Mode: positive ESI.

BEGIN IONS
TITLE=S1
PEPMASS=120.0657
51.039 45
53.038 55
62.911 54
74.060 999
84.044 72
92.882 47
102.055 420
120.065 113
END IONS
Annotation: [M+H]+ of C4H9NO3; best candidate, uncertain: threonine, CC(O)C(N)C(=O)O. Class: Carboxylic acids and derivatives. It comes off at 5.9 min.
Ranked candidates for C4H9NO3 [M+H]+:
  0.64 threonine, CC(O)C(N)C(=O)O
  0.36 none of these
Peak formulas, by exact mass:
  120.065: C4H10NO3+ precursor
  102.055: C4H8NO2+ (H2O lost)
  84.044: C4H6NO+ (2 H2O lost)
  74.060: C3H8NO+ (CH2O2 lost)

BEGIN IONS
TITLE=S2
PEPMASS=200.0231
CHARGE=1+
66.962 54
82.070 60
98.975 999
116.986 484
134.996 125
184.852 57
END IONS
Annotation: Likely inorganic or metal-containing ion. It comes off at 11.2 min.

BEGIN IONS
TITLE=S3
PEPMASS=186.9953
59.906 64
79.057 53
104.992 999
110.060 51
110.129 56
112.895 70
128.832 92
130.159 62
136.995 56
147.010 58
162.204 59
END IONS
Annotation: Formula: undetermined. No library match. It comes off at 3.7 min.

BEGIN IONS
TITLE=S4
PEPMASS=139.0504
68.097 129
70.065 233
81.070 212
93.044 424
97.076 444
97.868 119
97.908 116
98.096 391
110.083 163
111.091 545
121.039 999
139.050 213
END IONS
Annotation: Likely formula C6H6N2O2 ([M+H]+, ion C6H7N2O2+). It comes off at 13.3 min.

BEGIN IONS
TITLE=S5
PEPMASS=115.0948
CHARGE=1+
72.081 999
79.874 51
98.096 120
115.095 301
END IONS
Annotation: [M+H]+ of C6H11NO; best candidate, uncertain: Caprolactam, OC1=NCCCCC1. The selected precursor is its M+1 isotope peak. It comes off at 9.9 min.

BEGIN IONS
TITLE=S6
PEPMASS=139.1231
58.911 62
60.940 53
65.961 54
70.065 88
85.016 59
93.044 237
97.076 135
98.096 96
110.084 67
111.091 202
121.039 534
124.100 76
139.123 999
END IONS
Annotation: Tentative composition C8H15N2+. It comes off at 12.3 min.

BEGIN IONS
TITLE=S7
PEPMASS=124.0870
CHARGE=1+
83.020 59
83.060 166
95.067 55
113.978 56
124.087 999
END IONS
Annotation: The ion is C6H10N3+. It comes off at 3.6 min.

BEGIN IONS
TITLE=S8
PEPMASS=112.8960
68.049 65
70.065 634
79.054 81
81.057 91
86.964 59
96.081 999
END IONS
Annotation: Formula: undetermined. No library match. It comes off at 14.2 min.

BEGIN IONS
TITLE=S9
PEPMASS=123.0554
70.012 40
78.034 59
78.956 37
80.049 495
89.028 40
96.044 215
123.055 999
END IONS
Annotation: Likely Nicotinamide, NC(=O)c1cccnc1 (C6H6N2O, [M+H]+). Class: Pyridines and derivatives. It comes off at 7.1 min.
Ranked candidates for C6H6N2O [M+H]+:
  0.88 Nicotinamide, NC(=O)c1cccnc1
  0.12 none of these
Peak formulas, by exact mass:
  123.055: C6H7N2O+ precursor
  96.044: C5H6NO+ (HCN lost)
  80.049: C5H6N+ (HNCO lost)
  78.034: C5H4N+ (CH3NO lost)

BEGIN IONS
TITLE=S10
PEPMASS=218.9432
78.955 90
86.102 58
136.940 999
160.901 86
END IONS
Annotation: Likely salt cluster ion: C4H6O4NaK2+. It comes off at 6.4 min.

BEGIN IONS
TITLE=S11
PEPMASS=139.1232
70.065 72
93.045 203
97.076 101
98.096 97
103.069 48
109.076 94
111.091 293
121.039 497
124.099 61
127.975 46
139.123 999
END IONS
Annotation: Tentative composition C8H15N2+. It comes off at 13.3 min.
Peak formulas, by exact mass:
  139.123: C8H15N2+ precursor
  111.091: C6H11N2+ (C2H4 lost)
  109.076: C6H9N2+ (C2H6 lost)
  98.096: C6H12N+ (C2H3N lost)
  97.076: C5H9N2+ (C3H6 lost)
  70.065: C4H8N+ (C4H7N lost)

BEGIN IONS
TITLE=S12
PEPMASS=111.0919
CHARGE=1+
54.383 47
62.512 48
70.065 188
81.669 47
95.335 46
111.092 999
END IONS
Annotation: The ion is C6H11N2+. A better scan would help confirm this. It comes off at 6.9 min.
Peak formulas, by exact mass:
  111.092: C6H11N2+ precursor
  70.065: C4H8N+ (C2H3N lost)

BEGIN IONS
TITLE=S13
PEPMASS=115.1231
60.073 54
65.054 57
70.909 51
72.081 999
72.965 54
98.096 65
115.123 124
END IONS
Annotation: Likely formula C6H14N2 ([M+H]+, ion C6H15N2+). It comes off at 10.7 min.
Ranked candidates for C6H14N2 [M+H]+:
  0.18 1-ethylpiperazine, CCN1CCNCC1
  0.82 none of these
Peak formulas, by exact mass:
  115.123: C6H15N2+ precursor
  98.096: C6H12N+ (NH3 lost)
  72.081: C4H10N+ (C2H5N lost)

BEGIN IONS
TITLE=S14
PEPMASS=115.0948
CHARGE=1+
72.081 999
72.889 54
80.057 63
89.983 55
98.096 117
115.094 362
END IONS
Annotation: Tentative composition C6H12NO+. The selected precursor is its M+1 isotope peak. It comes off at 11.0 min.

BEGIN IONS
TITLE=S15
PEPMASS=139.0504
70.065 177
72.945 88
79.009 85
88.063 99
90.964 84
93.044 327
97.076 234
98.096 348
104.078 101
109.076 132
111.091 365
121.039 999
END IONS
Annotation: Likely formula C6H6N2O2 ([M+H]+, ion C6H7N2O2+). It comes off at 13.7 min.

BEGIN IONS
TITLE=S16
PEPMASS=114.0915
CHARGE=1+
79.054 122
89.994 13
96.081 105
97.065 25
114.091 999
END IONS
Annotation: Tentatively Caprolactam, OC1=NCCCCC1 or a related isomer (C6H11NO, [M+H]+). It comes off at 3.4 min.
Ranked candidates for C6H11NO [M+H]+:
  0.34 Caprolactam, OC1=NCCCCC1
  0.04 Cyclohexanone oxime, ON=C1CCCCC1
  0.62 none of these
Peak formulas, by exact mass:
  114.091: C6H12NO+ precursor
  97.065: C6H9O+ (NH3 lost)
  96.081: C6H10N+ (H2O lost)
  79.054: C6H7+ (H2O + NH3 lost)

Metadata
Instrument: Thermo Fusion
Sample metadata: material: metabolite standards; method: positive ion mode; run type: standard
Dataset: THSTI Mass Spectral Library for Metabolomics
